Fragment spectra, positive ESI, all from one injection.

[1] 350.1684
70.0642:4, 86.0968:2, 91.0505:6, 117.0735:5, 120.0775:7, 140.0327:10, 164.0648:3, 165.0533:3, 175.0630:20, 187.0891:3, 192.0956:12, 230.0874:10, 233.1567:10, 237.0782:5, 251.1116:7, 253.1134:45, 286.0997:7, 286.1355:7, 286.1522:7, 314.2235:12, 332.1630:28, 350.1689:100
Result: Neutral losses: CH2O2 + H2O to 286.1522. Low-mass fragments fit 70.0642 C4H8N+. Retention 590 s.

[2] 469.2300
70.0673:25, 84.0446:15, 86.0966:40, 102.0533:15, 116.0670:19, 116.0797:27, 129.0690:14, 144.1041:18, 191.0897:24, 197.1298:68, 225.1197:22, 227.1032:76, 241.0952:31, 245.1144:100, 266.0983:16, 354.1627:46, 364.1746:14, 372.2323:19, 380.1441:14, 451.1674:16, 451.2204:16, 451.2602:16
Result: Neutral losses: H2O to 451.2204. Low-mass fragments fit 86.0966 C5H12N+, 84.0446 C4H6NO+. Retention 583 s.

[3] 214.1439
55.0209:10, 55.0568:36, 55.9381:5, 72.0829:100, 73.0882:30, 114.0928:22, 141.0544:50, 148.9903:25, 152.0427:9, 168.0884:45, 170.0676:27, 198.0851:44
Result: Ion formula probably C11H20NO3+. Much of the strong signal is not assigned to this ion. Retention 587 s.

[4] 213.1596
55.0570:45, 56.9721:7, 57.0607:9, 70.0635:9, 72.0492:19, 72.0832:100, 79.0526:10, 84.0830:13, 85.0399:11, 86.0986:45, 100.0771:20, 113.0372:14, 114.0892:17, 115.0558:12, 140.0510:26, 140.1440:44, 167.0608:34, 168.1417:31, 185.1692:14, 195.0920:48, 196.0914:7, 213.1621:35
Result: The ion is C11H21N2O2+. Much of the strong signal is not assigned to this ion. Retention 582 s.

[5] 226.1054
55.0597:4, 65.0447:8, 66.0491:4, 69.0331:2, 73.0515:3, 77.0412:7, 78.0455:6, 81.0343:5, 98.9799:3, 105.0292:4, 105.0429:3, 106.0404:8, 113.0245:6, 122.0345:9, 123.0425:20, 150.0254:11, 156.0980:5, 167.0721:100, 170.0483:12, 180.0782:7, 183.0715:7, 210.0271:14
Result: Unknown. Retention 586 s.

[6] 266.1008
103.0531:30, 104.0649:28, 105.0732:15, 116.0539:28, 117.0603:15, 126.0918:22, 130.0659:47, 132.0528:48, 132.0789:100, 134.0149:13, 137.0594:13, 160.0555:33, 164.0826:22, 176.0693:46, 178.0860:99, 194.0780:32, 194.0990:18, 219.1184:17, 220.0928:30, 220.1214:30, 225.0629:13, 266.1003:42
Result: Neutral losses: C5H7NO3 to 137.0594. Low-mass fragments fit 130.0659 C9H8N+. Retention 585 s.

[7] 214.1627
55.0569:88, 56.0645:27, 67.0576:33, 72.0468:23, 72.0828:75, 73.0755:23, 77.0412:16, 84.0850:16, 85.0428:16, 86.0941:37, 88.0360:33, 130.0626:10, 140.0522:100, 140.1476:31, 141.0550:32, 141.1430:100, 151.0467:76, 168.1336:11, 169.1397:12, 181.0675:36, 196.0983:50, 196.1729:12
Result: Ion formula probably C11H21N2O2+. The selected precursor is its M+1 isotope peak. Retention 581 s.

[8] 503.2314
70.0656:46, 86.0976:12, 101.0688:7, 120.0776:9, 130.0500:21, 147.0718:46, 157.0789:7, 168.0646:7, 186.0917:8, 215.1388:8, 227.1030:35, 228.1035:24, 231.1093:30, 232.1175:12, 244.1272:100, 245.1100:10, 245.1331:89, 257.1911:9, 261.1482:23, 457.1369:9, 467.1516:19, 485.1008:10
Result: Tentatively NC(=O)CCC(NC(=O)C1CCCN1C(=O)C(Cc1ccccc1)NC(=O)C1CCC(=O)N1)C(=O)O or a related isomer (C24H31N5O7, [M+H]+). Class: Polypeptides. The selected precursor is its M+1 isotope peak. Estimated probability 0.63. Retention 585 s.

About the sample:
Source given for the study: vinegar
MS platform: Agilent 5977B,  TripleTOF5600
This injection: material: commercial vinegar
Dataset: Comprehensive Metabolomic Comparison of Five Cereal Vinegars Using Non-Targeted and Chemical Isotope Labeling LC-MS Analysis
Keywords: GC-MS, LC-MS
